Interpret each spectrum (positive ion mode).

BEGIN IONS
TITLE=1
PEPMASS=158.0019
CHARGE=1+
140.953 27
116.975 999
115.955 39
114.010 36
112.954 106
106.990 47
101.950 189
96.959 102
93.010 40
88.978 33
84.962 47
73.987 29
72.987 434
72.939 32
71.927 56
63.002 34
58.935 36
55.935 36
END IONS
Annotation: Likely inorganic or metal-containing ion. Observed at 24.5 min.

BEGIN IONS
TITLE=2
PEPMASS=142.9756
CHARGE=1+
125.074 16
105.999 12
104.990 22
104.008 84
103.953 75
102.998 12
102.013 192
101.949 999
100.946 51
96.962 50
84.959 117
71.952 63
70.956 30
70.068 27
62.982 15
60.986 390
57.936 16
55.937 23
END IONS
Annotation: Likely inorganic or metal-containing ion. Observed at 21.4 min.

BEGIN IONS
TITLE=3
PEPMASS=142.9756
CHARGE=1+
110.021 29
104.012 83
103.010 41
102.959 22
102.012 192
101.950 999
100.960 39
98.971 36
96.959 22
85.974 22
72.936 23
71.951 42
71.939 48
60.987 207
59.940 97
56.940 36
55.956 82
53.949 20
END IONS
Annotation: Likely inorganic or metal-containing ion. Observed at 23.0 min.

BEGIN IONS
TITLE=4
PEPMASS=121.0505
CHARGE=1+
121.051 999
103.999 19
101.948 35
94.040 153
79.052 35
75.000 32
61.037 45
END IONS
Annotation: Tentatively Purine, c1ncc2nc[nH]c2n1 (C5H4N4, [M+H]+). Observed at 22.4 min.

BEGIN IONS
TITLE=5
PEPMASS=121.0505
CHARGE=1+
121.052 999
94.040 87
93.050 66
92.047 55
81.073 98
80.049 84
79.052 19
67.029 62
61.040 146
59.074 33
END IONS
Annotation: Best ion formula, uncertain: C5H5N4+. Observed at 23.0 min.

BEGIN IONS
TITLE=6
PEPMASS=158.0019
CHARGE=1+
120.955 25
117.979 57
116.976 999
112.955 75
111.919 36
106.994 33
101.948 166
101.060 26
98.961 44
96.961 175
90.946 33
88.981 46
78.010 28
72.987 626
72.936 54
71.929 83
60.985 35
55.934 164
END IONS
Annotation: Likely inorganic or metal-containing ion. Observed at 22.9 min.

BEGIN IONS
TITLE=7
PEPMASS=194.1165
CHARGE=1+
194.117 692 precursor
179.104 67
177.061 66
154.964 104
152.977 88
149.907 44
138.963 134
136.047 120
135.043 999 C8H7O2+
122.966 50
113.939 92
110.959 113
107.052 53
90.976 121
77.949 68
60.984 88
60.063 48
58.064 231 C3H8N+
END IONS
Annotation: Likely formula C11H15NO2 ([M+H]+, ion C11H16NO2+). Observed at 22.1 min.

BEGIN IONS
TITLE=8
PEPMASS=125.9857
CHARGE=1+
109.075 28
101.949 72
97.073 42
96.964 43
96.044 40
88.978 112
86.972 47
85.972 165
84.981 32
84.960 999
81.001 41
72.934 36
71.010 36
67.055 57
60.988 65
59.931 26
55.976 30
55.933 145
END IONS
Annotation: Likely inorganic or metal-containing ion. Observed at 21.8 min.

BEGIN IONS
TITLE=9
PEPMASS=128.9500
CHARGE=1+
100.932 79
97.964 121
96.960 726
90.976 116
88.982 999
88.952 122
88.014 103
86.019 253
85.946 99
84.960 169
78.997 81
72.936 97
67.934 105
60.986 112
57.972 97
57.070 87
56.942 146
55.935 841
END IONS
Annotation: Likely inorganic or metal-containing ion. Observed at 20.8 min.

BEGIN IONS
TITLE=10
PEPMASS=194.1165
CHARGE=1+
194.117 808 precursor
166.083 56
158.082 56
152.981 50
138.963 231
137.077 42
136.043 175
135.044 999 C8H7O2+
128.066 44
122.965 77
116.975 52
116.932 35
115.935 40
110.009 44
107.049 184 C7H7O+
100.994 41
59.073 66
58.065 764 C3H8N+
END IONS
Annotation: Likely formula C11H15NO2 ([M+H]+, ion C11H16NO2+). Observed at 24.8 min.

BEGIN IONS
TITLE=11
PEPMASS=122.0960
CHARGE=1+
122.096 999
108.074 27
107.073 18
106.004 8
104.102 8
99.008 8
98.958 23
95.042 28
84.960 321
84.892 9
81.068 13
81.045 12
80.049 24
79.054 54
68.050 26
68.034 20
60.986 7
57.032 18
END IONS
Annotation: Best ion formula, uncertain: C8H12N+. Observed at 22.6 min.

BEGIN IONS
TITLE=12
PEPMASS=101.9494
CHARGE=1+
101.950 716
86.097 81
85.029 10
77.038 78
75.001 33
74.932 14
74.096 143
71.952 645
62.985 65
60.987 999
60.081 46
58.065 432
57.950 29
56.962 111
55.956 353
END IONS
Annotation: Likely inorganic or metal-containing ion. Observed at 23.9 min.

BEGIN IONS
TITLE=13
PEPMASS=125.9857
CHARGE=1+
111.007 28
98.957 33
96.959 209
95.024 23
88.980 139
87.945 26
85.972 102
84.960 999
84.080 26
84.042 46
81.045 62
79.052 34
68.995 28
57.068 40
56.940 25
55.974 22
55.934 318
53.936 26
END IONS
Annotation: Likely inorganic or metal-containing ion. Observed at 24.4 min.

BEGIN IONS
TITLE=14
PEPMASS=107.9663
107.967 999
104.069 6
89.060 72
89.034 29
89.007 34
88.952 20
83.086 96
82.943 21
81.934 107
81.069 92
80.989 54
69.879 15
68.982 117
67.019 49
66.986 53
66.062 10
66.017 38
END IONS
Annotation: No confident match or formula. Observed at 24.9 min.

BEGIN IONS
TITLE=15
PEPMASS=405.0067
405.008 999 precursor
388.970 32
387.841 23
386.925 26
385.033 49
369.887 41
366.850 29
365.941 23
347.865 24
342.904 36
341.914 31
334.954 28 C6H9O12P2+
323.950 27 C4H8NO12P2+
323.937 31
306.931 33
292.984 34
274.973 82 C5H9O9P2+
97.028 197 C5H5O2+
END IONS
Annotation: Tentatively Uridine 5'-diphosphate, O=c1ccn(C2OC(COP(=O)(O)OP(=O)(O)O)C(O)C2O)c(=O)[nH]1 (C9H14N2O12P2, [M+H]+). Class: Pyrimidine nucleotides. Observed at 22.0 min.
Possible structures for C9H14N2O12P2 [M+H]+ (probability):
  0.56 Uridine 5'-diphosphate, O=c1ccn(C2OC(COP(=O)(O)OP(=O)(O)O)C(O)C2O)c(=O)[nH]1
  0.03 O=c1ccn(C2OC(CO)C(O)C2OP(=O)(O)OP(=O)(O)O)c(=O)[nH]1
  0.41 none of these

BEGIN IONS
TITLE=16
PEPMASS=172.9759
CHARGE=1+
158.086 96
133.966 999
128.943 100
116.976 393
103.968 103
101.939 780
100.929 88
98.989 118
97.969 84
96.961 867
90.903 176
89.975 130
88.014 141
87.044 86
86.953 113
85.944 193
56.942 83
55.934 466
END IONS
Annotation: Likely inorganic or metal-containing ion. Observed at 23.4 min.

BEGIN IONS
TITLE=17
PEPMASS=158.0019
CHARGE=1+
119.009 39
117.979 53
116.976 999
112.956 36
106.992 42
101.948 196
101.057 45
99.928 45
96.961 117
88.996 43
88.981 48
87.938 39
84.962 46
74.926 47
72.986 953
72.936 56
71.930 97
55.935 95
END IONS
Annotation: Likely inorganic or metal-containing ion. Observed at 21.3 min.

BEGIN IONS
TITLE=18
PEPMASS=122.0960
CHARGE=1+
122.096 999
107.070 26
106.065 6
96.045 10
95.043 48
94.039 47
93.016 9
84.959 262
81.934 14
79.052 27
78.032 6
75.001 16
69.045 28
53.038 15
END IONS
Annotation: Best ion formula, uncertain: C8H12N+. Observed at 23.7 min.

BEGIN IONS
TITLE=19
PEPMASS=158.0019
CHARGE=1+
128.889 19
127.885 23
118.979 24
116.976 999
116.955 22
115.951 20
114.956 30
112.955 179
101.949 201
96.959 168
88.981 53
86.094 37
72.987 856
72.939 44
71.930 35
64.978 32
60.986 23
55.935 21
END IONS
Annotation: Likely inorganic or metal-containing ion. Observed at 25.0 min.

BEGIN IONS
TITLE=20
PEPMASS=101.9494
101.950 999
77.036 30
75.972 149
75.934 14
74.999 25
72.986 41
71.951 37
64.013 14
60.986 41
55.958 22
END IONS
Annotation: Likely inorganic or metal-containing ion. Observed at 25.0 min.

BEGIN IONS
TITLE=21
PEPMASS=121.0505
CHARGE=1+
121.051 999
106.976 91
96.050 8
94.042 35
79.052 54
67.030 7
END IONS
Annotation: Likely formula C5H4N4 ([M+H]+, ion C5H5N4+). Observed at 21.4 min.

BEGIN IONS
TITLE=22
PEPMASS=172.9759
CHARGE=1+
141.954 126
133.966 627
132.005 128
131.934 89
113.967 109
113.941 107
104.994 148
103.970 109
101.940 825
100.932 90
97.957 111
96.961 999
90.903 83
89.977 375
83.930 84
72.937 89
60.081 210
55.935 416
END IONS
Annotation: Not annotated. Observed at 21.2 min.

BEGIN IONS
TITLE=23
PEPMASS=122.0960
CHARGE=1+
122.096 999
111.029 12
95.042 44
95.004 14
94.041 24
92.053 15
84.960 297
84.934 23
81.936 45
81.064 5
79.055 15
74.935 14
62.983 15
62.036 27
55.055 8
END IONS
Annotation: Best ion formula, uncertain: C8H12N+. Observed at 24.2 min.

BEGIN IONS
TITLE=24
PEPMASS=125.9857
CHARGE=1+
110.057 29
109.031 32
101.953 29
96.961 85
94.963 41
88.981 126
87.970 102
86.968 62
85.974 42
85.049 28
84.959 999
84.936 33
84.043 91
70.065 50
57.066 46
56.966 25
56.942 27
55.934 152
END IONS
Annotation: Likely inorganic or metal-containing ion. Observed at 21.2 min.

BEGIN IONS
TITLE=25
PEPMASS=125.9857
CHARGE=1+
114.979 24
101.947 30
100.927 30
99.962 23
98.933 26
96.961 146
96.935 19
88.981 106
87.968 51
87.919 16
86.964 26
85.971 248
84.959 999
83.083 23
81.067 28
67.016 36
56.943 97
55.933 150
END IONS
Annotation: Likely inorganic or metal-containing ion. Observed at 23.3 min.

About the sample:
Study organism: Homo sapiens
Acquired on: 6545 Q-TOF LC/MS
Dataset: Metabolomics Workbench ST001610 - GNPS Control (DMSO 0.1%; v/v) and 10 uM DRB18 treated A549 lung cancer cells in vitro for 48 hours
